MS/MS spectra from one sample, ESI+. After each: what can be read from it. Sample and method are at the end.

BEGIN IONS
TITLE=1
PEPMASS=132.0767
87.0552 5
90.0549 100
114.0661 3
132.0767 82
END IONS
[M+H]+ of C4H9N3O2, probably Creatine, CN(CC(=O)O)C(=N)N. Class: Carboxylic acids and derivatives. Confidence 0.86. It comes off at 9.3 min. Energy setting: 40.
Possible structures for C4H9N3O2 [M+H]+ (probability): Creatine, CN(CC(=O)O)C(=N)N 86%; other 14%
Peak assignments: 87.0552: C3H7N2O+; 90.0549: C3H8NO2+; 132.0767: C4H10N3O2+ (precursor)

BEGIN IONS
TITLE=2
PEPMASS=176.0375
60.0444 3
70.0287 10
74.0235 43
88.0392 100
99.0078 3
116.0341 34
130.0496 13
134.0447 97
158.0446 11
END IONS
Tentative composition C6H10NO3S+. Class: Carboxylic acids and derivatives. Confidence 0.75. The spectrum may be mixed. It comes off at 9.3 min. Energy setting: 40.
Peak assignments: 70.0287: C3H4NO+; 74.0235: C2H4NO2+; 88.0392: C3H6NO2+; 116.0341: C4H6NO3+; 130.0496: C5H8NO3+

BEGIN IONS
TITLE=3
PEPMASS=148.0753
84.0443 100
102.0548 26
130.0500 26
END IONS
Ranked ion formulas (unconfirmed): C9H10NO+, score 0.62. The spectrum may be mixed. It comes off at 9.2 min. Energy setting: 40.

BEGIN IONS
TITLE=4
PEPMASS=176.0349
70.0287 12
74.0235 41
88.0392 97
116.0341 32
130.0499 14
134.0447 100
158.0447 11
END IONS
Small ions: 70.0287 C3H4NO+. The spectrum may be mixed. It comes off at 9.3 min. Energy setting: 40.

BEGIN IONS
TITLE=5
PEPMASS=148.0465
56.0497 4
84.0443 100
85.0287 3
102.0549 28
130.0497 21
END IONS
Small ions: 102.0549 C4H8NO2+, 84.0443 C4H6NO+. The spectrum may be mixed. It comes off at 9.2 min. Energy setting: 40.

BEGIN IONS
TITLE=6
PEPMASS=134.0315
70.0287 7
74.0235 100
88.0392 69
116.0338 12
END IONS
Small ions: 88.0392 C3H6NO2+, 74.0235 C2H4NO2+, 70.0287 C3H4NO+. The spectrum may be mixed. It comes off at 9.3 min. Energy setting: 40.

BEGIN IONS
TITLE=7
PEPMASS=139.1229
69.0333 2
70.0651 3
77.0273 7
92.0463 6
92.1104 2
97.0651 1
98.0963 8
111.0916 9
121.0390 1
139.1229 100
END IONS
Ion formula C8H15N2+; adduct and structure open. This scan alone may not settle the call. Confidence 0.98. The spectrum may be mixed. It comes off at 9.3 min. Energy setting: 40.
Peak assignments: 70.0651: C4H8N+; 98.0963: C6H12N+; 111.0916: C6H11N2+; 139.1229: C8H15N2+ (precursor)

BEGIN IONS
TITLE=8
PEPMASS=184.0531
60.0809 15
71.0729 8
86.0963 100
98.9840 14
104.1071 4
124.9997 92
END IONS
Unknown. The spectrum may be mixed. It comes off at 9.3 min. Energy setting: 40.

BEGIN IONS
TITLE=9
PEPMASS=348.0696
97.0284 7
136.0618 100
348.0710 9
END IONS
[M+H]+ of C10H14N5O7P, probably adenosine 5'-monophosphate, Nc1ncnc2c1ncn2C1OC(COP(=O)(O)O)C(O)C1O. Class: Purine nucleotides. Confidence 0.79. It comes off at 9.2 min. Energy setting: 40.
Possible structures for C10H14N5O7P [M+H]+ (probability): adenosine 5'-monophosphate, Nc1ncnc2c1ncn2C1OC(COP(=O)(O)O)C(O)C1O 79%; 2'-Adenylic acid, Nc1ncnc2c1ncn2C1OC(CO)C(O)C1OP(=O)(O)O 5%; 3'-AMP, Nc1ncnc2c1ncn2C1OC(CO)C(OP(=O)(O)O)C1O 4%; 7-(5-O-phosphono-ribofuranosyl)-7H-purin-2-amine, N=c1nc2ncn(C3OC(COP(=O)(O)O)C(O)C3O)c2c[nH]1 3%; other 9%
Peak assignments: 97.0284: C5H5O2+; 136.0618: C5H6N5+ protonated adenine; 348.0710: C10H15N5O7P+ (precursor)

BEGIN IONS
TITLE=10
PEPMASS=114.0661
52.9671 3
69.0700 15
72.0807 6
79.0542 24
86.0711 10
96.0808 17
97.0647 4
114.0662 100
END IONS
Ion formula C4H8N3O+; adduct and structure open. This scan alone may not settle the call. The spectrum may be mixed. It comes off at 9.3 min. Energy setting: 40.

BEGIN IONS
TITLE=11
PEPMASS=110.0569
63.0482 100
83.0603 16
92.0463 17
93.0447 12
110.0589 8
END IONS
Precursor loses H2O to 92.0463. It comes off at 9.3 min. Energy setting: 40.

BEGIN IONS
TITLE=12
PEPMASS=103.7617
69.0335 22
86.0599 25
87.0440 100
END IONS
Unassigned. The spectrum may be mixed. It comes off at 9.2 min. Energy setting: 40.

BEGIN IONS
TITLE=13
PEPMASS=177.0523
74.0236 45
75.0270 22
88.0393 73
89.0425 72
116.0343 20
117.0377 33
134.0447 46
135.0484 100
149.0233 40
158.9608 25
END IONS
Small ions: 116.0343 C4H6NO3+, 88.0393 C3H6NO2+, 74.0236 C2H4NO2+. The spectrum may be mixed. It comes off at 9.3 min. Energy setting: 40.

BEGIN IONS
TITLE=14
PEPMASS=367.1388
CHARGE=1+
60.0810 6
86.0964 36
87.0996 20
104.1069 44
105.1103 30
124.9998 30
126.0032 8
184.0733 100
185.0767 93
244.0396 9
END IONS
Tentative composition C10H29N2O8P2+. Confidence 0.58. It comes off at 9.2 min. Energy setting: 40.
Peak assignments: 60.0810: C3H10N+; 86.0964: C5H12N+; 104.1069: C5H14NO+; 124.9998: C2H6O4P+; 184.0733: C5H15NO4P+

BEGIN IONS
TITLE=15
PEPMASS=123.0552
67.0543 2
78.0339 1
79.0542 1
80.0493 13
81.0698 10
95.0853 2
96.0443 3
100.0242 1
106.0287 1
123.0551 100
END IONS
[M+H]+ of C6H6N2O; best candidate, uncertain: Nicotinamide, NC(=O)c1cccnc1. Class: Pyridines and derivatives. Confidence 0.62. It comes off at 9.3 min. Energy setting: 40.
Possible structures for C6H6N2O [M+H]+ (probability): Nicotinamide, NC(=O)c1cccnc1 62%; other 38%
Peak assignments: 67.0543: C5H7+; 78.0339: C5H4N+; 80.0493: C5H6N+; 96.0443: C5H6NO+; 106.0287: C6H4NO+; 123.0551: C6H7N2O+ (precursor)

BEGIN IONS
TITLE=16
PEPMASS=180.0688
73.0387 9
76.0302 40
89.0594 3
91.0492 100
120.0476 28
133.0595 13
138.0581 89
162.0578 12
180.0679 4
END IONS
Tentative composition C6H14NO3S+. Another ion of the same compound would help confirm this. Confidence 0.63. It comes off at 9.2 min. Energy setting: 40.
Peak assignments: 76.0302: C6H4+•; 120.0476: C4H10NOS+; 138.0581: C4H12NO2S+; 162.0578: C6H12NO2S+; 180.0679: C6H14NO3S+ (precursor)

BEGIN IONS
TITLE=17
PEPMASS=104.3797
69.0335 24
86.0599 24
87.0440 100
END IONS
Unknown. The spectrum may be mixed. It comes off at 9.2 min. Energy setting: 40.

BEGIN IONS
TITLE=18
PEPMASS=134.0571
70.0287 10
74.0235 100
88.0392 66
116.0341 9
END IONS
Small ions: 88.0392 C3H6NO2+, 74.0235 C2H4NO2+, 70.0287 C3H4NO+. The spectrum may be mixed. It comes off at 9.3 min. Energy setting: 40.

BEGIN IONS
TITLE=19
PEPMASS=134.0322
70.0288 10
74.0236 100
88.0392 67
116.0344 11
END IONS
Small ions: 88.0392 C3H6NO2+, 74.0236 C2H4NO2+, 70.0288 C3H4NO+. The spectrum may be mixed. It comes off at 9.3 min. Energy setting: 40.

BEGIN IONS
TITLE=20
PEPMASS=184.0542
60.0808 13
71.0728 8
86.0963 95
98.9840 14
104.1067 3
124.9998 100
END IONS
Unassigned. The spectrum may be mixed. It comes off at 9.2 min. Energy setting: 40.

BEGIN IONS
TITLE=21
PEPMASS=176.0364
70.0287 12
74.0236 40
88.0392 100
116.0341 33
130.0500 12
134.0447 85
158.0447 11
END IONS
Small ions: 130.0500 C5H8NO3+, 116.0341 C4H6NO3+, 88.0392 C3H6NO2+, 74.0236 C2H4NO2+, 70.0287 C3H4NO+. The spectrum may be mixed. It comes off at 9.3 min. Energy setting: 40.

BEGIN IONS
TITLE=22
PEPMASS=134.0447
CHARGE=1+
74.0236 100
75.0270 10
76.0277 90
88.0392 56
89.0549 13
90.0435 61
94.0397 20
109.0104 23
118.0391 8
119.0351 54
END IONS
Tentative composition C4H8NO4+. This spectrum alone may not be enough to confirm it. Some main peaks are unassigned, so the spectrum may be mixed. It comes off at 9.3 min. Energy setting: 40.

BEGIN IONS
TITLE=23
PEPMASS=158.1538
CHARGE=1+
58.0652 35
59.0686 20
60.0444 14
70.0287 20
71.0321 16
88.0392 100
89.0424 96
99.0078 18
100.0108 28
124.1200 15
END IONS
Tentative composition C9H20NO+. Some main peaks are unassigned, so the spectrum may be mixed. The spectrum may be mixed. It comes off at 9.3 min. Energy setting: 40.

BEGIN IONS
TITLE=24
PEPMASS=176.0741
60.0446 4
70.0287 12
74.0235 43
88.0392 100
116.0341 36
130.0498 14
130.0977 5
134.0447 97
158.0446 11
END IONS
Tentative composition C7H14NO2S+. Another ion of the same compound would help confirm this. The spectrum may be mixed. It comes off at 9.3 min. Energy setting: 40.

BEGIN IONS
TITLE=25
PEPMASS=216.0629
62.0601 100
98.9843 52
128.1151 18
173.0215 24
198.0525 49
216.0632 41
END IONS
[M+H]+ of C5H14NO6P, probably glycerol-3-phosphoethanolamine, NCCOP(=O)(O)OCC(O)CO. Class: Glycerophospholipids. Confidence 0.87. It comes off at 9.2 min. Energy setting: 40.
Possible structures for C5H14NO6P [M+H]+ (probability): glycerol-3-phosphoethanolamine, NCCOP(=O)(O)OCC(O)CO 87%; other 13%
Peak assignments: 62.0601: C2H8NO+; 98.9843: H4O4P+; 173.0215: C3H10O6P+; 198.0525: C5H13NO5P+; 216.0632: C5H15NO6P+ (precursor)

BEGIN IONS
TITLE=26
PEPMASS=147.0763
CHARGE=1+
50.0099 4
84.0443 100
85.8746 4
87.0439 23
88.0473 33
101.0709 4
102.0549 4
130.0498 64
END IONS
[M+H]+ of C5H10N2O3, probably Glutamine, NC(=O)CCC(N)C(=O)O. Class: Carboxylic acids and derivatives. Confidence 0.85. It comes off at 9.3 min. Energy setting: 40.
Possible structures for C5H10N2O3 [M+H]+ (probability): Glutamine, NC(=O)CCC(N)C(=O)O 85%; other 15%
Peak assignments: 84.0443: C4H6NO+; 87.0439: C4H7O2+; 101.0709: C4H9N2O+; 102.0549: C4H8NO2+; 130.0498: C5H8NO3+

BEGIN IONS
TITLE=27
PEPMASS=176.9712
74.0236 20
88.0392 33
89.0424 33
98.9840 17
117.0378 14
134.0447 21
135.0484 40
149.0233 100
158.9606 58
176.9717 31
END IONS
Tentative composition CH7O6P2+. Some main peaks are unassigned, so the spectrum may be mixed. The spectrum may be mixed. It comes off at 9.2 min. Energy setting: 40.

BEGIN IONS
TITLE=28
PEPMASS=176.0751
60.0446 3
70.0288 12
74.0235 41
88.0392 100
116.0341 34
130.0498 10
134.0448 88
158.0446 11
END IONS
Small ions: 88.0392 C3H6NO2+, 74.0235 C2H4NO2+, 70.0288 C3H4NO+. The spectrum may be mixed. It comes off at 9.3 min. Energy setting: 40.

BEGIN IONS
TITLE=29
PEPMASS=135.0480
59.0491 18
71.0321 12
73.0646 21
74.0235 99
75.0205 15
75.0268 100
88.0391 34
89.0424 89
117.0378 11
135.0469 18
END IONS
Ion formula C4H8NO4+; adduct and structure open. What was isolated is the M+1 isotope of that ion. The spectrum may be mixed. It comes off at 9.3 min. Energy setting: 40.

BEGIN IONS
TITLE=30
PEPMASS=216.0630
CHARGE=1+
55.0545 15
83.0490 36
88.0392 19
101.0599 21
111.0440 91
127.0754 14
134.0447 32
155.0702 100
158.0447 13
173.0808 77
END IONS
[M+H]+ of C5H14NO6P, probably glycerol-3-phosphoethanolamine, NCCOP(=O)(O)OCC(O)CO. Class: Glycerophospholipids. This scan alone may not settle the call. Confidence 0.81. It comes off at 9.3 min. Energy setting: 40.
Possible structures for C5H14NO6P [M+H]+ (probability): glycerol-3-phosphoethanolamine, NCCOP(=O)(O)OCC(O)CO 81%; other 19%
Peak assignments: 55.0545: C4H7+; 83.0490: C5H7O+; 88.0392: C3H6NO2+; 101.0599: C5H9O2+

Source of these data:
Acquired on: Thermo Q Exactive HF-X Orbitrap
Run details: method: data-dependent MS/MS, positive mode; run type: pooled QC; chromatography: HILIC; SeQuant ZIC- pHILIC (150 x 2.1mm,5um); material: Brain
Study: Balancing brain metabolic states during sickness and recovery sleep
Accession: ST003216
